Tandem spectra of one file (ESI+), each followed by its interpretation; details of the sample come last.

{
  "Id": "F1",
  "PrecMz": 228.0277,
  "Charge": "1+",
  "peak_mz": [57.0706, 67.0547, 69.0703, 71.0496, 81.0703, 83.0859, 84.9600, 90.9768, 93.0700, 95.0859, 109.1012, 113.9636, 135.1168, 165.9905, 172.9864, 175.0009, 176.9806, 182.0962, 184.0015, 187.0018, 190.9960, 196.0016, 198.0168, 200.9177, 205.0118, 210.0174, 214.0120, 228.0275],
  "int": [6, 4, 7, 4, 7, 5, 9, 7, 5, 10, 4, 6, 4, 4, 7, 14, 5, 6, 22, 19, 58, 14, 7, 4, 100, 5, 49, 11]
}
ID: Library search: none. No confident formula. Mass differences fit CH4O to 196.0016. Retention 0.3 min.

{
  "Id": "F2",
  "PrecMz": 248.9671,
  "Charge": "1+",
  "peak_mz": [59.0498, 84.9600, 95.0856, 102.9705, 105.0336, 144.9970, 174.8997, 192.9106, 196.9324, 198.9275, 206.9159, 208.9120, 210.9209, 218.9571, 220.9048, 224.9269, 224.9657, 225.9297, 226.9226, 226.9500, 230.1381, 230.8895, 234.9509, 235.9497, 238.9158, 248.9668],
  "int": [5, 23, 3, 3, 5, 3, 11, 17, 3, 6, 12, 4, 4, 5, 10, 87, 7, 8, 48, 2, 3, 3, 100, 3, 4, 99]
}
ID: Likely inorganic or metal-containing ion. Confidence 0.80. Retention 0.3 min.

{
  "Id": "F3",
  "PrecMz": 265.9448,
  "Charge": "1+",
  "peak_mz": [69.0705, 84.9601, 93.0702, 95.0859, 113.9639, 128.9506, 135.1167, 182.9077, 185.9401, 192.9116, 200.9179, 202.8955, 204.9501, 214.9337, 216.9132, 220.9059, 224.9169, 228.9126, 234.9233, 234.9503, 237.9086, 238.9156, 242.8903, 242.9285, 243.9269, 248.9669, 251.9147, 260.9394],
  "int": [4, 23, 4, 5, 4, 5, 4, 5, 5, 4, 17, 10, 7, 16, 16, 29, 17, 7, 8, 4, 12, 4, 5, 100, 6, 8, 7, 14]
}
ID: Likely inorganic or metal-containing ion. Confidence 0.80. Retention 0.3 min.

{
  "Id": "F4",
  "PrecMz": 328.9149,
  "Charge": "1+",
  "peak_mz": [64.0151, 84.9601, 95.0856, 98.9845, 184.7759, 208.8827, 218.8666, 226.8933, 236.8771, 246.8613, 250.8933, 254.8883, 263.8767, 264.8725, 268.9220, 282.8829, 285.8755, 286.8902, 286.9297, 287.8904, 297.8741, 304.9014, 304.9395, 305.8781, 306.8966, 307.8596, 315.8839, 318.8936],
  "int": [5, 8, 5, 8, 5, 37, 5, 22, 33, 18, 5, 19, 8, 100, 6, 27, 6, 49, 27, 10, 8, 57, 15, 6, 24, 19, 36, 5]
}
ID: Likely inorganic or metal-containing ion. Confidence 0.80. Retention 0.3 min.

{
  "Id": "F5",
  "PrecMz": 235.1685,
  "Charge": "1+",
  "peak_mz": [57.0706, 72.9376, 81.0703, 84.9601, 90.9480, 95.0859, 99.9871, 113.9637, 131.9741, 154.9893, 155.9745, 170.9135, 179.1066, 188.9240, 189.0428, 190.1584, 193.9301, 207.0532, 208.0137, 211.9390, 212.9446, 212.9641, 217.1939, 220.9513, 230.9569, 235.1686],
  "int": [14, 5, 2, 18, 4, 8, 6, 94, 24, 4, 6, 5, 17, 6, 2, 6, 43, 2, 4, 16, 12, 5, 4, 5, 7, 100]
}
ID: Tentative composition C15H23O2+. Much of the strong signal is not assigned to this ion. Retention 0.3 min.

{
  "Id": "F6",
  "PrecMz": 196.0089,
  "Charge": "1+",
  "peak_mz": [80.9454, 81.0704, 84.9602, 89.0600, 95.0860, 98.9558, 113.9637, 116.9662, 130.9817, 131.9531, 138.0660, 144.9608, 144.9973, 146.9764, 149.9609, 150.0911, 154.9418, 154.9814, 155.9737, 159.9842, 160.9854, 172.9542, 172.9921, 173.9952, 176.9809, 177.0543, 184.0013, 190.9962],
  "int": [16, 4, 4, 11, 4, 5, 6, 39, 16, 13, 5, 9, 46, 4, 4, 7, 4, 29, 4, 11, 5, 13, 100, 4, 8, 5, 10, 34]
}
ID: Likely inorganic or metal-containing ion. This scan alone may not settle the call. Confidence 0.78. Retention 0.3 min.

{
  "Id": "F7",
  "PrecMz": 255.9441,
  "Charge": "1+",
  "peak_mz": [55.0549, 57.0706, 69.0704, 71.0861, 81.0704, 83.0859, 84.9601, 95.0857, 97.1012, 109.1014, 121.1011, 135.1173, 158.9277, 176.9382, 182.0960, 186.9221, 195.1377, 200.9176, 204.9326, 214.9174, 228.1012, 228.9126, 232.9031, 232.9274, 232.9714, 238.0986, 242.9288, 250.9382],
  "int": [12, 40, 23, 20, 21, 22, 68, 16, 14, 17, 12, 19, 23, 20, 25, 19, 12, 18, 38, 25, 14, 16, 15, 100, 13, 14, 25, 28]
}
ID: Likely inorganic or metal-containing ion. This scan alone may not settle the call. Confidence 0.78. Retention 0.3 min.

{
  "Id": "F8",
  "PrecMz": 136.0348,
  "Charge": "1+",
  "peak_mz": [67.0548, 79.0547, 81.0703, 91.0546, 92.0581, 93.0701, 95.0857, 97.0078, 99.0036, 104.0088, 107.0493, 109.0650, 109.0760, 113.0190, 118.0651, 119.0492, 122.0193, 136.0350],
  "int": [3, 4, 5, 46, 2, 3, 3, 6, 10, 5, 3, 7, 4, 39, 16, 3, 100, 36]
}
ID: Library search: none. No confident formula. Fragments with one fitting formula: 91.0546 C7H7+. Retention 0.3 min.

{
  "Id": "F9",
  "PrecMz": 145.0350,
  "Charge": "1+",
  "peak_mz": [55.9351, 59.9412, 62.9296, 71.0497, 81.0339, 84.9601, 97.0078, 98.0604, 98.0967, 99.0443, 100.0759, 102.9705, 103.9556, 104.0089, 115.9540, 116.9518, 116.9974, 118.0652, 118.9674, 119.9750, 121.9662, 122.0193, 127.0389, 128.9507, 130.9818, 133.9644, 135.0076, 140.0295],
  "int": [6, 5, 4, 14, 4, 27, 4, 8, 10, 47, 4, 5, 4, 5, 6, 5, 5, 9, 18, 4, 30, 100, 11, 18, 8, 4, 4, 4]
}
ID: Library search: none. No confident formula. Retention 0.3 min.

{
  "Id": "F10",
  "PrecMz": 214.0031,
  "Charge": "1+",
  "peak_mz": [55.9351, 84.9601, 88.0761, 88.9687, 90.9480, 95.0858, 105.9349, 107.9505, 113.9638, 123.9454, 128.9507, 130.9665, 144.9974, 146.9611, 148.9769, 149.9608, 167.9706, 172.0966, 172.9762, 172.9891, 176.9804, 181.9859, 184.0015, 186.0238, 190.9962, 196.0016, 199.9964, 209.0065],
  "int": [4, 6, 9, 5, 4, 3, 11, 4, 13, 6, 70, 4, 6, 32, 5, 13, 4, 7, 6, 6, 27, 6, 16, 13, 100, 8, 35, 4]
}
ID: Likely iron adduct ion: FeC6H10N2O3+. This scan alone may not settle the call. Confidence 0.86. Retention 0.3 min.

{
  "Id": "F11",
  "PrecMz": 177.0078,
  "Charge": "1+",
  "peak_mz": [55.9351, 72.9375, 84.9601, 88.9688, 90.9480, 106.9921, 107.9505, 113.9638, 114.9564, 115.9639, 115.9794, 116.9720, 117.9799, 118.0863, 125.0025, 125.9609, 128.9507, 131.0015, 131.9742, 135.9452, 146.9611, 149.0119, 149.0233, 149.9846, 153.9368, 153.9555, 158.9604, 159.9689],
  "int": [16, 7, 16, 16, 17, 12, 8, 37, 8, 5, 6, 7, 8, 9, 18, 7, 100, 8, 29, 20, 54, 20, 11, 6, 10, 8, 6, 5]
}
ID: Likely inorganic or metal-containing ion. Confidence 0.80. Retention 0.3 min.

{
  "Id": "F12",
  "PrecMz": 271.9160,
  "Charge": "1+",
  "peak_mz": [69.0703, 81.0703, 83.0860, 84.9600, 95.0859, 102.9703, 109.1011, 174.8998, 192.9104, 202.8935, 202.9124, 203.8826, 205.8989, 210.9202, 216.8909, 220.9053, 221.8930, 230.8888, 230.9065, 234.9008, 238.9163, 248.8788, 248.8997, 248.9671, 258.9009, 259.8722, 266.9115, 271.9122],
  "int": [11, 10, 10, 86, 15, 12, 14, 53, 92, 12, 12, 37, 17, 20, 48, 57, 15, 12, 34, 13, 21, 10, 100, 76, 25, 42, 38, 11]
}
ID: Likely inorganic or metal-containing ion. Confidence 0.80. Retention 0.3 min.

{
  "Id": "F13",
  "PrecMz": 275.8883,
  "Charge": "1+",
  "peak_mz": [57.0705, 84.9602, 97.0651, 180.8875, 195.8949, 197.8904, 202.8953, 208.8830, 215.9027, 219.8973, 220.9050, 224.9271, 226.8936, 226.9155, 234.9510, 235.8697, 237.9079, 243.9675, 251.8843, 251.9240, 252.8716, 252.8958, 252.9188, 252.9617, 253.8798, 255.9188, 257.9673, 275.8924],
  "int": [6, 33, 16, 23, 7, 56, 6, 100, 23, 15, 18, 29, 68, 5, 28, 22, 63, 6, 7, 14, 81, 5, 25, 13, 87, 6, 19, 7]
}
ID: Likely inorganic or metal-containing ion. Confidence 0.80. Retention 0.3 min.

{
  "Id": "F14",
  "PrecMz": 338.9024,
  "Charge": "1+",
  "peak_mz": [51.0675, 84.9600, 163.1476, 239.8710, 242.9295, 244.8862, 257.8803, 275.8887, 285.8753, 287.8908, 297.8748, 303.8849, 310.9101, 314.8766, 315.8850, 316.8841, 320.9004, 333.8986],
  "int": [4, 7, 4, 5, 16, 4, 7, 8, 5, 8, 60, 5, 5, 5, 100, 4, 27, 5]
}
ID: Likely inorganic or metal-containing ion. Confidence 0.80. Retention 0.4 min.

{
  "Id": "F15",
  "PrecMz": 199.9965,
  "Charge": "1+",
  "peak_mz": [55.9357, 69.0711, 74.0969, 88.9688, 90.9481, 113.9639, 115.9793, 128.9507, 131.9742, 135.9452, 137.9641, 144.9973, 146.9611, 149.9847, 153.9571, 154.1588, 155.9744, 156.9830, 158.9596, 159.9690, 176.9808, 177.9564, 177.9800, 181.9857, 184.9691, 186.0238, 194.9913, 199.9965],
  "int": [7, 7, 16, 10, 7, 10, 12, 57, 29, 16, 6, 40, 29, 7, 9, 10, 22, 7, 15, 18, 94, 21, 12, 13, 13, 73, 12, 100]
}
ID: Likely inorganic or metal-containing ion. Confidence 0.80. Retention 0.4 min.

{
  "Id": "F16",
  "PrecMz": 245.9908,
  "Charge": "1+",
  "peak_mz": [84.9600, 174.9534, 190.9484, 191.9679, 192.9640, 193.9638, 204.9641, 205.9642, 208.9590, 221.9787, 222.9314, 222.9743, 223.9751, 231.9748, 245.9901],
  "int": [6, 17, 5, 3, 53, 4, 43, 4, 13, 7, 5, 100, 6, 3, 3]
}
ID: Likely inorganic or metal-containing ion. Confidence 0.80. Retention 0.4 min.

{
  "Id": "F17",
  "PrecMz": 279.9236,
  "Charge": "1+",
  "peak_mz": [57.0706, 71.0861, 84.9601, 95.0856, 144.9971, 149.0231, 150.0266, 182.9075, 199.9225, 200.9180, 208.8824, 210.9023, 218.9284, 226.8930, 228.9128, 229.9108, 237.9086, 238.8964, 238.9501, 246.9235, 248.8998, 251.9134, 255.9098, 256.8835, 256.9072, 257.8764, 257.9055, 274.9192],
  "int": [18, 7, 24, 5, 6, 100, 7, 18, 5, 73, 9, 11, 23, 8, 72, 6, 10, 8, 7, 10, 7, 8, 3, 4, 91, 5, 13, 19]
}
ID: Likely inorganic or metal-containing ion. Confidence 0.80. Retention 0.4 min.

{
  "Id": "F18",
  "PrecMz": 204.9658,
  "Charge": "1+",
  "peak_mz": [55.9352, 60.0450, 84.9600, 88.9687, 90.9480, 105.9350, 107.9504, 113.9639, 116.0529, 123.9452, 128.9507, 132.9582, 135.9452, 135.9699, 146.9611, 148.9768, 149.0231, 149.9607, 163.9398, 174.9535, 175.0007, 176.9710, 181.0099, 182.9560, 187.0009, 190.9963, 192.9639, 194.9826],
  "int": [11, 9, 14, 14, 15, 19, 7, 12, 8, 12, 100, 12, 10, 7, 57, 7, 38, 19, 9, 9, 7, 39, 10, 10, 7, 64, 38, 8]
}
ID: Likely inorganic or metal-containing ion. Confidence 0.80. Retention 0.4 min.

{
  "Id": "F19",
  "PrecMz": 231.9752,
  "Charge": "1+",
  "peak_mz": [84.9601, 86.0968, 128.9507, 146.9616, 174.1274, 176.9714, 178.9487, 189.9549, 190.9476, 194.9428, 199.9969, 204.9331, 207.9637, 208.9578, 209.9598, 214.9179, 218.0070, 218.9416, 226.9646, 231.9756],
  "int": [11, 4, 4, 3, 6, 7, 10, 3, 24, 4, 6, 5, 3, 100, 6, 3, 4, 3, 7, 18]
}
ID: Likely inorganic or metal-containing ion. Confidence 0.80. Retention 0.4 min.

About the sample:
Mass spectrometer: Q Exactive
Sample: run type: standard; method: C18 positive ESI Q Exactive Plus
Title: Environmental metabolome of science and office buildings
